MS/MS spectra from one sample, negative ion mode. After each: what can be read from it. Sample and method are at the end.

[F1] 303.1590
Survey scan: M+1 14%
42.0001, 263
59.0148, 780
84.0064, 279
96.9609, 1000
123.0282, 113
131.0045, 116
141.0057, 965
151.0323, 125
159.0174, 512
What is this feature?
Ion formula probably C18H23O4-. A better scan would help confirm this. Some main peaks are unassigned, so the spectrum may be mixed. Eluted at 1.9 min. CE 30.

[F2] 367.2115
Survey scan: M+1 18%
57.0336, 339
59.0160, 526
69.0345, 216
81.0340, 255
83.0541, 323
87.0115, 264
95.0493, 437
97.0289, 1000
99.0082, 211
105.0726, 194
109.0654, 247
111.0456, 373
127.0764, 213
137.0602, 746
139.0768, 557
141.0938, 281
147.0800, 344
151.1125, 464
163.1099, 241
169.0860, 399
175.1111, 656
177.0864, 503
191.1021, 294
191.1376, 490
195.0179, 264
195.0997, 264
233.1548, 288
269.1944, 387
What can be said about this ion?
Ion formula probably C20H31O6-. Eluted at 1.9 min. CE 30.

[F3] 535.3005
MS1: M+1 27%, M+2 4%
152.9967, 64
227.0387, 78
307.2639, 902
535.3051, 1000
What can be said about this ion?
A weak lead: LPG 20:2, C26H49O9P, [M-H]-. Eluted at 1.9 min. CE 30.
Annotated peaks: 152.9967: C3H6O5P- | 307.2639: C20H35O2- | 535.3051: precursor

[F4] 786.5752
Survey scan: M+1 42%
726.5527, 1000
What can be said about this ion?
Likely the lipid HexCer 36:2;O3 (C42H79NO9, [M+HCOO]-). Eluted at 1.8 min. CE 30.
Annotated peaks: 726.5527: C41H76NO9- (C2H4O2 lost)

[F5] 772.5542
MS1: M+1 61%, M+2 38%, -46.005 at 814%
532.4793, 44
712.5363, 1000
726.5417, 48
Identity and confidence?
Ion formula probably C42H78NO11-. Eluted at 1.9 min. CE 30.
Annotated peaks: 712.5363: C40H74NO9- (C2H4O2 lost)

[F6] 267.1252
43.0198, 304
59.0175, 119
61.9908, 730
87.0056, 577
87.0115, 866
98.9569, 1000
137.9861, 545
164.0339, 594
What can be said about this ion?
Ion formula probably C14H19O5-. This ion alone may not settle the call. Some main peaks are unassigned, so the spectrum may be mixed. The spectrum may be mixed. Eluted at 1.9 min. CE 30.

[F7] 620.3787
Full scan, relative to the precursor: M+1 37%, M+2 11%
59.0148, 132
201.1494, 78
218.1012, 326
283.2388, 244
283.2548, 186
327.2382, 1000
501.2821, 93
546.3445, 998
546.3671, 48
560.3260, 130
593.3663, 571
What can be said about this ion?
Precursor loses HCN to 593.3663. Low-mass fragments fit 59.0148 C2H3O2-. Eluted at 1.9 min. CE 30.

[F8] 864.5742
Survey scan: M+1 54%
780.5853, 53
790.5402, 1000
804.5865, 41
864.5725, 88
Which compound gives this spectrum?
Likely the lipid PC 38:6 (C46H80NO8P, [M+CH3COO]-). Eluted at 1.9 min. CE 30.
Annotated peaks: 780.5853: C45H83NO7P- (C3O3 lost) | 790.5402: C45H77NO8P- (C3H6O2 lost) | 864.5725: precursor

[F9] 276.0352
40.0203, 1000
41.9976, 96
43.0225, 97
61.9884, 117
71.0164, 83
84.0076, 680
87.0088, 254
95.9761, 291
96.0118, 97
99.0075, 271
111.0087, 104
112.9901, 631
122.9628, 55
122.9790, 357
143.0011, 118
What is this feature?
Low-mass fragments fit 111.0087 C5H3O3-, 87.0088 C3H3O3-, 40.0203 C2H2N-. Eluted at 1.9 min. CE 30.

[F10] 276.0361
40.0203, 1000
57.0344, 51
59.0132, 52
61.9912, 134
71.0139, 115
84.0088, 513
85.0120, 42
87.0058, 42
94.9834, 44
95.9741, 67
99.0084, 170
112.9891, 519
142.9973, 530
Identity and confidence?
Low-mass fragments fit 99.0084 C4H3O3-, 84.0088 C3H2NO2-, 71.0139 C3H3O2-, 59.0132 C2H3O2-, 57.0344 C3H5O-, 40.0203 C2H2N-. Eluted at 1.9 min. CE 30.

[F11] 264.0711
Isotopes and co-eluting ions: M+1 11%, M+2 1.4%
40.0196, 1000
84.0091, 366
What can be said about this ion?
Precursor loses C6H12O6 to 84.0091. Formula candidates: C9H14NO8- 0.88. The first would be C9H15NO8 as [M-H]-. Under C9H14NO8-: peaks explained: 84.0091 C3H2NO2-, 40.0196 C2H2N-. Eluted at 1.9 min. CE 30.

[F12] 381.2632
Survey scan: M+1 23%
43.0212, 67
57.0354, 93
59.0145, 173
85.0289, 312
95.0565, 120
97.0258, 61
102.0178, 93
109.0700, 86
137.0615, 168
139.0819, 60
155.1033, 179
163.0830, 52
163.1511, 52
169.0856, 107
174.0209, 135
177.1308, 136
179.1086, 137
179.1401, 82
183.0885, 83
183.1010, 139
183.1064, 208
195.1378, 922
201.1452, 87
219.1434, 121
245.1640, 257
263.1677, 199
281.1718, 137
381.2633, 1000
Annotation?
Ion formula C22H37O5-; adduct and structure open. Eluted at 1.9 min. CE 30.

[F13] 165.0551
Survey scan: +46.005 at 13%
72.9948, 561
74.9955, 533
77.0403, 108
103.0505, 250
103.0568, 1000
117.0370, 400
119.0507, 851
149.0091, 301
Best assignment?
Ion formula C9H9O3-; adduct and structure open. A better scan would help confirm this. Some main peaks are unassigned, so the spectrum may be mixed. Eluted at 1.9 min. CE 30.

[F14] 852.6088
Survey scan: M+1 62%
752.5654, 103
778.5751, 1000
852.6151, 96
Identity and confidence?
Likely the lipid PC O-38:5 (C46H84NO7P, [M+CH3COO]-). Eluted at 1.9 min. CE 30.
Annotated peaks: 778.5751: C45H81NO7P- (C3H6O2 lost) | 852.6151: precursor

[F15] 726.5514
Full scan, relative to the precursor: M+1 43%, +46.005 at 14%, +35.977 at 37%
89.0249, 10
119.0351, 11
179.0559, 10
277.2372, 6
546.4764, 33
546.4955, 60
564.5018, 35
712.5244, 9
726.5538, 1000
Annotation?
Ion formula C41H76NO9-; adduct and structure open. Likely class: Sphingolipids. Eluted at 1.9 min. CE 30.
Annotated peaks: 89.0249: C3H5O3- | 119.0351: C4H7O4- | 179.0559: C6H11O6- | 277.2372: C15H33O4- | 546.4764: C31H64NO6- | 564.5018: C35H66NO4- | 726.5538: precursor

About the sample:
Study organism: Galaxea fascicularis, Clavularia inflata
MS platform: ABI Sciex 6600 TripleTOF
Material: whole coral holobiont
Method: HILIC, negative mode
Treatment: heat stress (33 °C)
Time: 72 h
Run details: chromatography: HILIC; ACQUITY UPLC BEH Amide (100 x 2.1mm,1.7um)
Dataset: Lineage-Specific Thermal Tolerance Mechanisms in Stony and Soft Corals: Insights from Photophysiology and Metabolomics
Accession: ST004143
